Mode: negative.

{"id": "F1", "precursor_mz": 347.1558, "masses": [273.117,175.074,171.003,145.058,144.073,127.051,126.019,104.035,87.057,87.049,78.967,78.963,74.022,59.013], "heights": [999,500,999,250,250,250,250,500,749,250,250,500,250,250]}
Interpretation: Fragments with one fitting formula: 104.035 C3H6NO3-, 87.057 C3H7N2O-, 59.013 C2H3O2-. Observed at 6.2 min.

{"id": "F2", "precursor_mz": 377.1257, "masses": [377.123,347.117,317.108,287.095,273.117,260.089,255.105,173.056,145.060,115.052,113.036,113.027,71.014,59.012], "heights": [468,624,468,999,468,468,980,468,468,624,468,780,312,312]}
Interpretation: Fragments with one fitting formula: 173.056 C6H9N2O4-, 71.014 C3H3O2-. Observed at 6.2 min.

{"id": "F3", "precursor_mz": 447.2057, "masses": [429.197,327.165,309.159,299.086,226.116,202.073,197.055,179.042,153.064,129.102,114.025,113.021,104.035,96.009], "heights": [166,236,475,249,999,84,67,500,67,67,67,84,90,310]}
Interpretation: Neutral losses: H2O to 429.197. Fragments with one fitting formula: 104.035 C3H6NO3-, 96.009 C4H2NO2-. Observed at 6.2 min.

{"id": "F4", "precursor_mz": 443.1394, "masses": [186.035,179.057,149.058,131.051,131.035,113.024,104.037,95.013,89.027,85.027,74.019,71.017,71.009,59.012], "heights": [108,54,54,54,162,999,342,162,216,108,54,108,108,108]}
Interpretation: Best ion formula, uncertain: C16H27O14-. This scan alone may not settle the call. Confidence 0.84. Observed at 6.2 min.
Chance of each structure for C16H28O14 [M-H]-: OCC1OC(O)C(O)C(OC2OCC(O)C(OC3OCC(O)C(O)C3O)C2O)C1O: 12%; OCC1OC(O)C(OC2OCC(O)C(O)C2O)C(O)C1OC1OCC(O)C(O)C1O: 6%; not listed: 82%

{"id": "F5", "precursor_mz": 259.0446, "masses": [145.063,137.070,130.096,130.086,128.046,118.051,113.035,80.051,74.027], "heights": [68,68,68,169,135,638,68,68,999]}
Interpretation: Fragments with one fitting formula: 113.035 C4H5N2O2-, 80.051 C5H6N-. The spectrum may be mixed. Observed at 6.2 min.

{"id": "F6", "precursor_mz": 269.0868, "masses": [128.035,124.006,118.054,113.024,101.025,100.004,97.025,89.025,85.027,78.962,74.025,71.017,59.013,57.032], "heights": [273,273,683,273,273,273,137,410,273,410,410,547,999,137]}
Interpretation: Ion formula C9H17O9-; adduct and structure open. This scan alone may not settle the call. Much of the strong signal is not assigned to this ion. Observed at 6.2 min.

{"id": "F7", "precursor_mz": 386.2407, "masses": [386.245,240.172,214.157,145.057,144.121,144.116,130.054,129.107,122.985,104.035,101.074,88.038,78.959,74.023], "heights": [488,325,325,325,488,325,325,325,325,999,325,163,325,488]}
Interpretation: Main product ions: 240.172 C12H22N3O2-, 104.035 C3H6NO3-. Best ion formula, uncertain: C17H32N5O5-. Observed at 6.2 min.

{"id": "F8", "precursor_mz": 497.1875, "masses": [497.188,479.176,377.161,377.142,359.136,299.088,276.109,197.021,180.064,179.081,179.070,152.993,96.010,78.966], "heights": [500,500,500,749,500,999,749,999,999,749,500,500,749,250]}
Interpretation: Formula candidates: C21H29N4O10- (score 0.23, explains 96%); C23H34N2O6PS- (score 0.20, explains 100%). Neutral losses: H2O to 479.176. Fragments with one fitting formula: 96.010 C4H2NO2-. Observed at 6.2 min.

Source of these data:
Organism: Homo sapiens
MS platform: ABI Sciex 6600 TripleTOF
Sample metadata: genotype: wild type; strain: PLC/PRF/5 (PLC) hepatocellular carcinoma cell line; material: Cultured cells; chromatography: HILIC; ACQUITY UPLC BEH Amide (100 x 2.1mm,1.7um)
Project: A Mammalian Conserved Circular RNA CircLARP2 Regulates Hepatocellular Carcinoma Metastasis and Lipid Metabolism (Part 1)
